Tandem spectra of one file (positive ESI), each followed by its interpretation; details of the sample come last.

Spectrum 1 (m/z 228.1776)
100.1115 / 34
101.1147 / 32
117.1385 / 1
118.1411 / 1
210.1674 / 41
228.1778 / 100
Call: Ion formula C12H23N2O2+; adduct and structure open. The selected precursor is its M+1 isotope peak. Retention 2.5 min.

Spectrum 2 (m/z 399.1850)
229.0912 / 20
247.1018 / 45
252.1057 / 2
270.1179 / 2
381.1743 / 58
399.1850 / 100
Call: Tentative formulas, best first: C19H32N2O3PS+ 0.10. Precursor loses H2O to 381.1743. Retention 4.6 min.

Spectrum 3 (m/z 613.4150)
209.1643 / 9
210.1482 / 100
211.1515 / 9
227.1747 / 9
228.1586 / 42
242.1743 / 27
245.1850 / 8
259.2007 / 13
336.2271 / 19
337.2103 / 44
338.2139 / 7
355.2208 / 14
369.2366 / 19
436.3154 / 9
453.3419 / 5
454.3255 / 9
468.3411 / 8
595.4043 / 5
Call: Likely formula C31H56N4O8 ([M+H]+, ion C31H57N4O8+). Class: Fatty Acyls. Retention 5.3 min.
Annotated peaks: 209.1643 = C12H21N2O+; 210.1482 = C12H20NO2+; 227.1747 = C12H23N2O2+; 228.1586 = C12H22NO3+; 242.1743 = C13H24NO3+; 245.1850 = C12H25N2O3+; 259.2007 = C13H27N2O3+; 336.2271 = C18H30N3O3+; 337.2103 = C18H29N2O4+; 355.2208 = C18H31N2O5+; 369.2366 = C19H33N2O5+; 436.3154 = C24H42N3O4+; 453.3419 = C24H45N4O4+; 454.3255 = C24H44N3O5+; 468.3411 = C25H46N3O5+; 595.4043 = C31H55N4O7+

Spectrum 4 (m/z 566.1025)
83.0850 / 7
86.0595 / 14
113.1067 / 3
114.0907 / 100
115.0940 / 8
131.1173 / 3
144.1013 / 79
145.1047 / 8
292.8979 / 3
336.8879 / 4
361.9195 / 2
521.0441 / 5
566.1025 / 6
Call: Low-mass fragments fit 144.1013 C7H14NO2+, 114.0907 C6H12NO+, 86.0595 C4H8NO+, 83.0850 C6H11+. Retention 6.8 min.

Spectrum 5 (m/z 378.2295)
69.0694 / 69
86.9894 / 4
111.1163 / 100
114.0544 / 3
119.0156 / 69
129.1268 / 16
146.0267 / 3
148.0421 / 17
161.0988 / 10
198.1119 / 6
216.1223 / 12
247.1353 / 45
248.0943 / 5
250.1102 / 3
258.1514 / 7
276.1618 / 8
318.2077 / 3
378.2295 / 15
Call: Best ion formula, uncertain: C18H36NO5S+. Retention 7.3 min.
Annotated peaks: 69.0694 = C5H9+; 86.9894 = C3H3OS+; 111.1163 = C8H15+; 119.0156 = C4H7O2S+; 129.1268 = C8H17O+; 148.0421 = C5H10NO2S+; 161.0988 = C8H17OS+; 198.1119 = C10H16NO3+; 216.1223 = C10H18NO4+; 247.1353 = C12H23O3S+; 248.0943 = C10H18NO4S+; 258.1514 = C13H24NO2S+; 276.1618 = C13H26NO3S+; 378.2295 = C18H36NO5S+ precursor

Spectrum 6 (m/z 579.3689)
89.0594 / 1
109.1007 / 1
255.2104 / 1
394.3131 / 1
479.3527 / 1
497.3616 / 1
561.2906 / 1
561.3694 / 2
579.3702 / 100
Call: Ion formula C27H56NaO11+; adduct and structure open. Another ion of the same compound would help confirm this. Retention 7.6 min.

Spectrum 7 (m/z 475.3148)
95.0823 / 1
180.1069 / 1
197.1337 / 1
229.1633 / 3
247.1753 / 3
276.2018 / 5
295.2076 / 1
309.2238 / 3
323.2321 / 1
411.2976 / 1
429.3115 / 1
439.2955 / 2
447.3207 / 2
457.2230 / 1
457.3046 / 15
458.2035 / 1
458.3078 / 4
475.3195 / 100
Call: Precursor loses H2O to 457.3046, CO to 447.3207. Retention 7.8 min.

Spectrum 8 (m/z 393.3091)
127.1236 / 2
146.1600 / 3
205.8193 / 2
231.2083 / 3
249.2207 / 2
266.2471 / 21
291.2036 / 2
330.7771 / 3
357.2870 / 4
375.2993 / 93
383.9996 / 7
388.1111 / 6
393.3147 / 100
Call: Tentative formulas, best first: C23H41N2O3+ 0.91. If right, neutral C23H40N2O3, [M+H]+. Assuming C23H41N2O3+: assigned ions: 375.2993 C23H39N2O2+, 266.2471 C17H32NO+. Precursor loses H2O to 375.2993. Retention 7.9 min.

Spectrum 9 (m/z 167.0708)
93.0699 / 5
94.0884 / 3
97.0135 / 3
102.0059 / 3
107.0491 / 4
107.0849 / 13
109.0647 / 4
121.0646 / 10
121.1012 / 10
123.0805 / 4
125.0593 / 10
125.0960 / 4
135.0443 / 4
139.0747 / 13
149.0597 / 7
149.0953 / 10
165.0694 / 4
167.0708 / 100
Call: Precursor loses H2O to 149.0597, C2H2O to 125.0593, CH2O2 to 121.0646, C2H2O3 to 93.0699. Low-mass fragments fit 139.0747 C8H11O2+, 125.0593 C7H9O2+, 121.0646 C8H9O+, 109.0647 C7H9O+, 107.0849 C8H11+, 107.0491 C7H7O+, 93.0699 C7H9+. Retention 15.2 min.

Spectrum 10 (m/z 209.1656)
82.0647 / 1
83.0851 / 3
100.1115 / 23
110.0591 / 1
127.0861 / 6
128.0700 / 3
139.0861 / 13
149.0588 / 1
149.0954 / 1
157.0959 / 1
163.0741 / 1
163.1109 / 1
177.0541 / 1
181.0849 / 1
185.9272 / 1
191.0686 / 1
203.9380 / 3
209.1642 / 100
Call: Low-mass fragments fit 139.0861 C7H11N2O+, 127.0861 C6H11N2O+, 110.0591 C6H8NO+, 100.1115 C6H14N+, 83.0851 C6H11+. Retention 15.5 min.

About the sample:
Source given for the study: environmental samples
Instrument: LTQ Orbitrap Elite
Material: sea spray aerosol on filter
Data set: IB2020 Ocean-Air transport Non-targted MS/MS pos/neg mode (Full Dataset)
